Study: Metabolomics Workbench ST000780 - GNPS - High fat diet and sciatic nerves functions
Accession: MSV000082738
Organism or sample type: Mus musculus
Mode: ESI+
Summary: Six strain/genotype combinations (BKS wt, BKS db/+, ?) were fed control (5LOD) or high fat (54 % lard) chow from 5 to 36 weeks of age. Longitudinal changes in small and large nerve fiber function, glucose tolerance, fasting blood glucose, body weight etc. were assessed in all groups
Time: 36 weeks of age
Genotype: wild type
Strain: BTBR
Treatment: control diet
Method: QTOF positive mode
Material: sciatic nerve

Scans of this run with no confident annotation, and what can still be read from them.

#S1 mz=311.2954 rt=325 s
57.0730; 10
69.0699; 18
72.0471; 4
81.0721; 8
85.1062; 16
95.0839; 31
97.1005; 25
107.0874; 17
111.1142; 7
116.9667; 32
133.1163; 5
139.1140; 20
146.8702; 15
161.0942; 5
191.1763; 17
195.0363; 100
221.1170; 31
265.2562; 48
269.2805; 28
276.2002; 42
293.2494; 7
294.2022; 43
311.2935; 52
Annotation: The ion is C20H39O2+. A better scan would help confirm this. Much of the strong signal is not assigned to this ion.

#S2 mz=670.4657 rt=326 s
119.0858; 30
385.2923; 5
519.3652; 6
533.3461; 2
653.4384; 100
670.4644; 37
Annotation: Likely formula C40H60O7 ([M+NH4]+, ion C40H64NO7+).
Peaks: 670.4644 precursor; 653.4384 C40H61O7+ (NH3 lost); 519.3652 C31H51O6+; 119.0858 C9H11+
Candidates for C40H60O7 [M+NH4]+, with the chance of each: 30% CCCCCCCCCCCCCCCCCC(=O)OCC(O)C1OC(c2ccc(C)cc2)OC2COC(c3ccc(C)cc3)OC21; 3% CCCCCCCCCCCCCCCCCC(=O)OCC(O)C1OC(c2ccc(C)c(C)c2)OC2COC(c3ccccc3)OC21 (in silico); 3% CCCCCCCCCCCCCCCC(=O)OCC(O)C1OC(c2ccc(CC)cc2)OC2COC(c3ccc(CC)cc3)OC21 (in silico); 64% none of these

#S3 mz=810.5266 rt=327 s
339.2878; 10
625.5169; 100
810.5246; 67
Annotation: The ion is C44H77NO10P+.

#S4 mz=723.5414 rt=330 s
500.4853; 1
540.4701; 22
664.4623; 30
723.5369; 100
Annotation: The ion is C39H77N2NaO6P+.

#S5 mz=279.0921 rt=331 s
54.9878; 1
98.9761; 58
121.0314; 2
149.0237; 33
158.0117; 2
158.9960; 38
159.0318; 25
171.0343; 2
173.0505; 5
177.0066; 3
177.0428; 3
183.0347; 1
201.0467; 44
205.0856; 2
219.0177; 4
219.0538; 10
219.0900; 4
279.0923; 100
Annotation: The ion is C18H16OP+. Much of the strong signal is not assigned to this ion.

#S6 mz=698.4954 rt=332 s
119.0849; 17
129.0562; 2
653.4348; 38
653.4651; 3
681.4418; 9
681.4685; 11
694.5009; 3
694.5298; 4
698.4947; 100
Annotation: Precursor loses NH3 to 681.4685. Ranked ion formulas (unconfirmed): C37H68N3O9+ (65% of fragment height). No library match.

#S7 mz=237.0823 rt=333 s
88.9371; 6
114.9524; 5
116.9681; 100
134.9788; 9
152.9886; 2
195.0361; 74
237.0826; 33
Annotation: Likely calcium adduct ion: CaC8H21O3S+.

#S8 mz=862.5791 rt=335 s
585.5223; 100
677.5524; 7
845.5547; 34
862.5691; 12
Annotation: Probably PI O-36:4, C45H81O12P, as [M+NH4]+.
Peaks: 845.5547 C45H82O12P+ (NH3 lost); 585.5223 C39H69O3+
